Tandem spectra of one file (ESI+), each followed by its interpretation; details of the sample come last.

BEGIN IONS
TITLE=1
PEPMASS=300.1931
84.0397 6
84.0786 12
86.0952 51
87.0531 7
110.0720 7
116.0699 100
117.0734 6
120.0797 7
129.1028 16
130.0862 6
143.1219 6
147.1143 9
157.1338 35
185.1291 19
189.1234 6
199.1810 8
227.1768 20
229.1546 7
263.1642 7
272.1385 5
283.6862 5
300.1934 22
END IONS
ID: C14H26N3O4+; most likely C14H25N3O4 as [M+H]+. No structure assigned. This scan alone may not settle the call. tR 131 s.
Structure candidates for C14H25N3O4 [M+H]+, most likely first: Leu-Ala-Pro, CC(C)CC(N)C(=O)NC(C)C(=O)N1CCCC1C(=O)O, p=15% | Ala-Ile-Pro, CCC(C)C(NC(=O)C(C)N)C(=O)N1CCCC1C(=O)O, p=10% | Ala-Leu-Pro, CC(C)CC(NC(=O)C(C)N)C(=O)N1CCCC1C(=O)O, p=9% | Ile-Ala-Pro, CCC(C)C(N)C(=O)NC(C)C(=O)N1CCCC1C(=O)O, p=7% | something else, p=59%
Peak formulas, by exact mass: 300.1934: C14H26N3O4+ precursor | 229.1546: C11H21N2O3+ loss of C3H5NO | 199.1810: C11H23N2O+ loss of C3H3NO3 | 189.1234: C8H17N2O3+ loss of C6H9NO | 185.1291: C9H17N2O2+ loss of C5H9NO2 | 157.1338: C8H17N2O+ loss of C6H9NO3 | 130.0862: C6H12NO2+ loss of C8H14N2O2 | 129.1028: C6H13N2O+ loss of C8H13NO3 | 120.0797: C8H10N+ loss of C6H16N2O4 | 116.0699: C5H10NO2+ loss of C9H16N2O2 | 110.0720: C5H8N3+ loss of C9H18O4

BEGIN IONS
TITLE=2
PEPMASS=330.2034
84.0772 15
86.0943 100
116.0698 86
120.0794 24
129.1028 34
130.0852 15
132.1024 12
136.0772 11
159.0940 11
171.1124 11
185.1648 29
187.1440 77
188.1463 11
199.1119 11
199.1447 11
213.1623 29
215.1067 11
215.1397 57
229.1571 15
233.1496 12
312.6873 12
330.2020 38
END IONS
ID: Tentative composition C15H28N3O5+. Class: Carboxylic acids and derivatives. tR 131 s.
Structure candidates for C15H27N3O5 [M+H]+, most likely first: Ile-Thr-Pro, CCC(C)C(N)C(=O)NC(C(=O)N1CCCC1C(=O)O)C(C)O, p=14% | Leu-Thr-Pro, CC(C)CC(N)C(=O)NC(C(=O)N1CCCC1C(=O)O)C(C)O, p=9% | Thr-Ile-Pro, CCC(C)C(NC(=O)C(N)C(C)O)C(=O)N1CCCC1C(=O)O, p=9% | Thr-Leu-Pro, CC(C)CC(NC(=O)C(N)C(C)O)C(=O)N1CCCC1C(=O)O, p=6% | something else, p=62%
Peak formulas, by exact mass: 330.2020: C15H28N3O5+ precursor | 233.1496: C10H21N2O4+ loss of C5H7NO | 229.1571: C14H19N3+• | 215.1397: C10H19N2O3+ loss of C5H9NO2 | 215.1067: C14H15O2+ loss of CH13N3O3 | 199.1447: C10H19N2O2+ loss of C5H9NO3 | 199.1119: C14H15O+ loss of CH13N3O4 | 187.1440: C9H19N2O2+ loss of C6H9NO3 | 185.1648: C10H21N2O+ loss of C5H7NO4 | 171.1124: C8H15N2O2+ loss of C7H13NO3 | 132.1024: C6H14NO2+ loss of C9H14N2O3 | 130.0852: C6H12NO2+ | 129.1028: C6H13N2O+ | 116.0698: C5H10NO2+

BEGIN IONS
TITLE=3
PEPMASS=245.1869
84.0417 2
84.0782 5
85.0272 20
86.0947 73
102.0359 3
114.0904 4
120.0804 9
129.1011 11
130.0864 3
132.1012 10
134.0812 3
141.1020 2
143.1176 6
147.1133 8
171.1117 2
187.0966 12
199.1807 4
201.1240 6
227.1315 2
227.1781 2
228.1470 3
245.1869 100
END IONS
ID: Tentatively Leucylleucine, CC(C)CC(N)C(=O)NC(CC(C)C)C(=O)O or a related isomer (C12H24N2O3, [M+H]+). tR 133 s.

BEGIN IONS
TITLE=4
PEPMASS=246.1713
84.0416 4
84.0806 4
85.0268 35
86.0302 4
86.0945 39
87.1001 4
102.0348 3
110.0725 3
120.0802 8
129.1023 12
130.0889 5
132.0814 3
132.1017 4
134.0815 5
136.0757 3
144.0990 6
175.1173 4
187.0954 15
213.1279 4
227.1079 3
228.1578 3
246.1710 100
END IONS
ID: Tentative composition C12H24NO4+. This scan alone may not settle the call. tR 134 s.

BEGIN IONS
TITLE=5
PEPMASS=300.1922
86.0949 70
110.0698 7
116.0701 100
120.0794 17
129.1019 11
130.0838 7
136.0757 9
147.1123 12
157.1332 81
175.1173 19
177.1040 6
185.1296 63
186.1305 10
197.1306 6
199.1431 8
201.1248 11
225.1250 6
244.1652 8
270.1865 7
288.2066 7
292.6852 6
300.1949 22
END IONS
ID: C14H26N3O4+; most likely C14H25N3O4 as [M+H]+. No structure assigned. This scan alone may not settle the call. tR 134 s.
Structure candidates for C14H25N3O4 [M+H]+, most likely first: Leu-Ala-Pro, CC(C)CC(N)C(=O)NC(C)C(=O)N1CCCC1C(=O)O, p=15% | Ala-Leu-Pro, CC(C)CC(NC(=O)C(C)N)C(=O)N1CCCC1C(=O)O, p=12% | Ala-Ile-Pro, CCC(C)C(NC(=O)C(C)N)C(=O)N1CCCC1C(=O)O, p=7% | Ile-Ala-Pro, CCC(C)C(N)C(=O)NC(C)C(=O)N1CCCC1C(=O)O, p=6% | something else, p=60%
Peak formulas, by exact mass: 300.1949: C14H26N3O4+ precursor | 244.1652: C11H22N3O3+ loss of C3H4O | 201.1248: C12H15N3+• | 199.1431: C10H19N2O2+ loss of C4H7NO2 | 157.1332: C8H17N2O+ loss of C6H9NO3 | 147.1123: C6H15N2O2+ loss of C8H11NO2 | 136.0757: C8H10NO+ loss of C6H16N2O3 | 129.1019: C6H13N2O+ loss of C8H13NO3 | 116.0701: C5H10NO2+ loss of C9H16N2O2

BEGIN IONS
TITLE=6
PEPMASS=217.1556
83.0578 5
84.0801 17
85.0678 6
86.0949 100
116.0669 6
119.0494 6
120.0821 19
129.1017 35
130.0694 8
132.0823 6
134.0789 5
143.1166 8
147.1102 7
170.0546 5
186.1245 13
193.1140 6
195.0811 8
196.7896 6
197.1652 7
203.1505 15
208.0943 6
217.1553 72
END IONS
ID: Tentative composition C10H21N2O3+. tR 134 s.

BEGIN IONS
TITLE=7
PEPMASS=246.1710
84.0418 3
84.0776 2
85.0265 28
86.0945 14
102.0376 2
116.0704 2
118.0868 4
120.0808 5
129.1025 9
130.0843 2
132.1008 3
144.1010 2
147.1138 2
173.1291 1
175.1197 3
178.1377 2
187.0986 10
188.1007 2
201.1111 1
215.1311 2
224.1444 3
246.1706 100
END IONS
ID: Composition C12H24NO4+; not identified further. tR 135 s.

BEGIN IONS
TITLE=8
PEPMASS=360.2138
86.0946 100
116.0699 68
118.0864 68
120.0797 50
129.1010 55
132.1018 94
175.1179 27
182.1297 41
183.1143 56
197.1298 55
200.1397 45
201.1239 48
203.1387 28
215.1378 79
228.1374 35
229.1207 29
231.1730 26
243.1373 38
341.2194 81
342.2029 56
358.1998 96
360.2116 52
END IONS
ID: C16H30N3O6+; most likely C16H29N3O6 as [M+H]+. No structure assigned. tR 135 s.
Peak formulas, by exact mass: 360.2116: C16H30N3O6+ precursor | 342.2029: C16H28N3O5+ loss of H2O | 243.1373: C14H17N3O+• | 231.1730: C14H21N3+• | 228.1374: C15H18NO+ loss of CH12N2O5 | 215.1378: C10H19N2O3+ loss of C6H11NO3 | 203.1387: C9H19N2O3+ loss of C7H11NO3 | 201.1239: C9H17N2O3+ loss of C7H13NO3 | 200.1397: C9H18N3O2+ loss of C7H12O4 | 132.1018: C6H14NO2+ | 120.0797: C8H10N+ | 118.0864: C5H12NO2+ | 116.0699: C5H10NO2+

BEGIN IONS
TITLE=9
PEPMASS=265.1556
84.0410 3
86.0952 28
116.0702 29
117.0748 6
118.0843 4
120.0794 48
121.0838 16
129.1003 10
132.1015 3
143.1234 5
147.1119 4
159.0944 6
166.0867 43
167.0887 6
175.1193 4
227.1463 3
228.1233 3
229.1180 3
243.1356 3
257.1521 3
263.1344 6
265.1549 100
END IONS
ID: Composition C14H21N2O3+; not identified further. This scan alone may not settle the call. tR 136 s.

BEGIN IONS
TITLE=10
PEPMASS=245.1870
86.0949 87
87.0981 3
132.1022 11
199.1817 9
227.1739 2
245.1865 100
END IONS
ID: Composition C12H25N2O3+; not identified further. This scan alone may not settle the call. tR 138 s.

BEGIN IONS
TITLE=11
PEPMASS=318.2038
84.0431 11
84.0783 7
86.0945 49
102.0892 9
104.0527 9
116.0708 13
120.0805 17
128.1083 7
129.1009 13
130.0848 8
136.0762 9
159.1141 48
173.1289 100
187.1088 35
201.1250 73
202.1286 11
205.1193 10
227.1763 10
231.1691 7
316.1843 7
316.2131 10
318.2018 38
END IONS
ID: C14H28N3O5+; most likely C14H27N3O5 as [M+H]+. No structure assigned. This scan alone may not settle the call. tR 140 s.
Peak formulas, by exact mass: 318.2018: C14H28N3O5+ precursor | 231.1691: C11H23N2O3+ loss of C3H5NO2 | 227.1763: C12H23N2O2+ loss of C2H5NO3 | 205.1193: C8H17N2O4+ loss of C6H11NO | 201.1250: C12H15N3+• | 173.1289: C8H17N2O2+ loss of C6H11NO3 | 136.0762: C8H10NO+ loss of C6H18N2O4 | 120.0805: C8H10N+ loss of C6H18N2O5 | 116.0708: C5H10NO2+

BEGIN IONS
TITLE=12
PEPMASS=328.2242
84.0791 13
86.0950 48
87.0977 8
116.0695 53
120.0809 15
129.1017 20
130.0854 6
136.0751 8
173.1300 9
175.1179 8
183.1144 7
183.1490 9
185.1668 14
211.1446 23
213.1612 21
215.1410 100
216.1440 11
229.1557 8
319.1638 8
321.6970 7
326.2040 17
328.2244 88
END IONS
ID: C16H30N3O4+; most likely C16H29N3O4 as [M+H]+. No structure assigned. This scan alone may not settle the call. tR 141 s.
Peak formulas, by exact mass: 328.2244: C16H30N3O4+ precursor | 229.1557: C11H21N2O3+ loss of C5H9NO | 215.1410: C13H17N3+• | 211.1446: C11H19N2O2+ loss of C5H11NO2 | 183.1490: C10H19N2O+ loss of C6H11NO3 | 136.0751: C8H10NO+ loss of C8H20N2O3 | 130.0854: C6H12NO2+ loss of C10H18N2O2 | 129.1017: C6H13N2O+ loss of C10H17NO3 | 120.0809: C8H10N+ | 116.0695: C5H10NO2+

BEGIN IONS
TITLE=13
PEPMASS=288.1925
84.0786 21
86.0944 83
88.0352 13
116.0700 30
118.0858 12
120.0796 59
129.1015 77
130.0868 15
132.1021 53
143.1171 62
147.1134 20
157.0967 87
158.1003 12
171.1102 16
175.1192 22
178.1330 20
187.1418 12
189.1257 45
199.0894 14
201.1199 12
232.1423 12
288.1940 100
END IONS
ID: Fragments with one fitting formula: 132.1021 C6H14NO2+, 130.0868 C6H12NO2+, 118.0858 C5H12NO2+, 116.0700 C5H10NO2+. No confident formula. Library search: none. tR 143 s.

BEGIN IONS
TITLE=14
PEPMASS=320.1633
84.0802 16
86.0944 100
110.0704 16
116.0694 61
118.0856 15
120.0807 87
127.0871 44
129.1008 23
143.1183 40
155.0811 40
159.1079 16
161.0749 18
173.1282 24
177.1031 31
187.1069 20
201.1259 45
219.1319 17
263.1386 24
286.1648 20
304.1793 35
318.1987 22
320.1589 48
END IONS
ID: C16H22N3O4+; most likely C16H21N3O4 as [M+H]+. No structure assigned. This scan alone may not settle the call. tR 144 s.
Structure candidates for C16H21N3O4 [M+H]+, most likely first: Gly-Phe-Pro, NCC(=O)NC(Cc1ccccc1)C(=O)N1CCCC1C(=O)O, p=8% | Gly-Pro-Phe, NCC(=O)N1CCCC1C(=O)NC(Cc1ccccc1)C(=O)O, p=8% | something else, p=84%
Peak formulas, by exact mass: 320.1589: C16H22N3O4+ precursor | 263.1386: C14H19N2O3+ loss of C2H3NO | 187.1069: C8H15N2O3+ loss of C8H7NO | 173.1282: C8H17N2O2+ loss of C8H5NO2 | 155.0811: C7H11N2O2+ loss of C9H11NO2 | 143.1183: C7H15N2O+ loss of C9H7NO3 | 127.0871: C6H11N2O+ loss of C10H11NO3 | 120.0807: C8H10N+ | 118.0856: C5H12NO2+ | 110.0704: C5H8N3+ | 84.0802: C5H10N+

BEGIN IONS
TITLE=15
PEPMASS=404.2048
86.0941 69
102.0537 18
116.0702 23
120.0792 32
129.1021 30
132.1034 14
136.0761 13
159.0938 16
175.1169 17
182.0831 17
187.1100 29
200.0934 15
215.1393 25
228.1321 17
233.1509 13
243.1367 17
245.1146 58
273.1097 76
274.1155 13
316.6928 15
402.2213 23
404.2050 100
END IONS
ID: Fragments with one fitting formula: 136.0761 C8H10NO+, 116.0702 C5H10NO2+. Possible markers: 136.0761 (tyrosine immonium). No confident formula. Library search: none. tR 145 s.

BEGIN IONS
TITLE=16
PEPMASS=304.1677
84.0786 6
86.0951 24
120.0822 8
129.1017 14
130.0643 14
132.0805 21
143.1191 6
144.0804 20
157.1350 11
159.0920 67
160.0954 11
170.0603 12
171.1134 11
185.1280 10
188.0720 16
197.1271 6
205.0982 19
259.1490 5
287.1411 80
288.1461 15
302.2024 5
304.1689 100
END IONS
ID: Neutral losses: NH3 to 287.1411. Fragments with one fitting formula: 144.0804 C10H10N+, 132.0805 C9H10N+, 130.0643 C9H8N+. Possible markers: 130.0643 (indole methylene). No confident formula. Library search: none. tR 146 s.

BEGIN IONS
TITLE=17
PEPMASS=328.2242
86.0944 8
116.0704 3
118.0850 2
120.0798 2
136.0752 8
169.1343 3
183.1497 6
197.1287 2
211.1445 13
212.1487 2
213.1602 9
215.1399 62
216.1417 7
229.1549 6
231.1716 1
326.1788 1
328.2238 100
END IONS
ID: Tentatively Ile-Pro-Val, CCC(C)C(N)C(=O)N1CCCC1C(=O)NC(C(=O)O)C(C)C or a related isomer (C16H29N3O4, [M+H]+). tR 148 s.
Structure candidates for C16H29N3O4 [M+H]+, most likely first: Ile-Pro-Val, CCC(C)C(N)C(=O)N1CCCC1C(=O)NC(C(=O)O)C(C)C, p=14% | Leu-Pro-Val, CC(C)CC(N)C(=O)N1CCCC1C(=O)NC(C(=O)O)C(C)C, p=6% | Leu-Val-Pro, CC(C)CC(N)C(=O)NC(C(=O)N1CCCC1C(=O)O)C(C)C, p=3% | something else, p=77%
Peak formulas, by exact mass: 328.2238: C16H30N3O4+ precursor | 229.1549: C11H21N2O3+ loss of C5H9NO | 215.1399: C10H19N2O3+ loss of C6H11NO | 213.1602: C11H21N2O2+ loss of C5H9NO2 | 211.1445: C11H19N2O2+ loss of C5H11NO2 | 183.1497: C10H19N2O+ loss of C6H11NO3 | 169.1343: C9H17N2O+ loss of C7H13NO3 | 136.0752: C8H10NO+ loss of C8H20N2O3 | 116.0704: C5H10NO2+

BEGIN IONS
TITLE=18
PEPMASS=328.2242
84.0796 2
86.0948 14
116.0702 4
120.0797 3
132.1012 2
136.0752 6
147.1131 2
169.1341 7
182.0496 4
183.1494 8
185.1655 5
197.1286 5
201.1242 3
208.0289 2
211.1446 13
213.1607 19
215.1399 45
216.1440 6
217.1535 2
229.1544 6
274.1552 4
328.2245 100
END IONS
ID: Tentatively Ile-Pro-Val, CCC(C)C(N)C(=O)N1CCCC1C(=O)NC(C(=O)O)C(C)C or a related isomer (C16H29N3O4, [M+H]+). tR 149 s.
Structure candidates for C16H29N3O4 [M+H]+, most likely first: Ile-Pro-Val, CCC(C)C(N)C(=O)N1CCCC1C(=O)NC(C(=O)O)C(C)C, p=14% | Leu-Pro-Val, CC(C)CC(N)C(=O)N1CCCC1C(=O)NC(C(=O)O)C(C)C, p=6% | Leu-Val-Pro, CC(C)CC(N)C(=O)NC(C(=O)N1CCCC1C(=O)O)C(C)C, p=3% | something else, p=77%
Peak formulas, by exact mass: 328.2245: C16H30N3O4+ precursor | 229.1544: C11H21N2O3+ loss of C5H9NO | 217.1535: C10H21N2O3+ loss of C6H9NO | 215.1399: C10H19N2O3+ loss of C6H11NO | 213.1607: C11H21N2O2+ loss of C5H9NO2 | 211.1446: C11H19N2O2+ loss of C5H11NO2 | 201.1242: C9H17N2O3+ loss of C7H13NO | 197.1286: C10H17N2O2+ loss of C6H13NO2 | 185.1655: C10H21N2O+ loss of C6H9NO3 | 183.1494: C10H19N2O+ loss of C6H11NO3 | 169.1341: C9H17N2O+ loss of C7H13NO3 | 147.1131: C6H15N2O2+ loss of C10H15NO2 | 136.0752: C8H10NO+ loss of C8H20N2O3 | 132.1012: C6H14NO2+ loss of C10H16N2O2 | 120.0797: C8H10N+ | 116.0702: C5H10NO2+

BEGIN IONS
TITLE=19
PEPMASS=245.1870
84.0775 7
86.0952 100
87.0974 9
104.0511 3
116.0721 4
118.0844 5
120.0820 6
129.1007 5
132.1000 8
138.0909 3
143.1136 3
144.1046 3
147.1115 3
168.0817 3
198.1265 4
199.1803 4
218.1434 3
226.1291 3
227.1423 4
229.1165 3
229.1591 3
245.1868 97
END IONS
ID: Composition C12H25N2O3+; not identified further. This scan alone may not settle the call. tR 149 s.

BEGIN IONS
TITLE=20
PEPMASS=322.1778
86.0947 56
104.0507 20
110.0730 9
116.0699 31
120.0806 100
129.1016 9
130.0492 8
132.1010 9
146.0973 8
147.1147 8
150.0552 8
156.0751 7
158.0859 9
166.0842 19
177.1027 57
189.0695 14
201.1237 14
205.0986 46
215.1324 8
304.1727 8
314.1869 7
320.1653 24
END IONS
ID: Tentatively Gly-Phe-Val, CC(C)C(NC(=O)C(Cc1ccccc1)NC(=O)CN)C(=O)O or a related isomer (C16H23N3O4, [M+H]+). tR 149 s.
Structure candidates for C16H23N3O4 [M+H]+, most likely first: Gly-Phe-Val, CC(C)C(NC(=O)C(Cc1ccccc1)NC(=O)CN)C(=O)O, p=53% | something else, p=47%
Peak formulas, by exact mass: 201.1237: C9H17N2O3+ loss of C7H7NO | 189.0695: C15H9+ loss of CH15N3O4 | 177.1027: C10H13N2O+ loss of C6H11NO3 | 150.0552: C8H8NO2+ loss of C8H16N2O2 | 146.0973: C10H12N+ loss of C6H12N2O4 | 132.1010: C6H14NO2+ loss of C10H10N2O2 | 130.0492: C5H8NO3+ loss of C11H16N2O | 129.1016: C6H13N2O+ loss of C10H11NO3 | 120.0806: C8H10N+ | 116.0699: C5H10NO2+

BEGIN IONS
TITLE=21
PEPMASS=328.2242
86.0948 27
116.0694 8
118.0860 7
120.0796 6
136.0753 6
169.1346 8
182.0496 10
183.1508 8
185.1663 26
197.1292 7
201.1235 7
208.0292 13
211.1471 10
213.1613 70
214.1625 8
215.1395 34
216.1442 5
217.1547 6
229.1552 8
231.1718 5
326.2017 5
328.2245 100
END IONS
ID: Composition C16H30N3O4+; not identified further. This scan alone may not settle the call. tR 150 s.

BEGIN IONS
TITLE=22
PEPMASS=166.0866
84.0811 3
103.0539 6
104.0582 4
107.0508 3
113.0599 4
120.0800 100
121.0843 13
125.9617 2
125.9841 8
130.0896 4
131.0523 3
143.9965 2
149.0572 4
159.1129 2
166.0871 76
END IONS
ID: Tentative composition C9H12NO2+. May be an in-source fragment. tR 151 s.
Peak formulas, by exact mass: 166.0871: C9H12NO2+ precursor | 120.0800: C8H10N+ loss of CH2O2 | 103.0539: C8H7+ loss of CH5NO2

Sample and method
Sample origin: Mus musculus
MS platform: maXis
Sample: health: obese no IgA; genotype: Iga knockout; time: 6 months; antibiotics: none; strain: C57Bl/6; method: reverse phase C18, ESI positive, maXis Impact HD; extract: ethanol-water (9:1); treatment: high-fat diet; material: feces
Dataset: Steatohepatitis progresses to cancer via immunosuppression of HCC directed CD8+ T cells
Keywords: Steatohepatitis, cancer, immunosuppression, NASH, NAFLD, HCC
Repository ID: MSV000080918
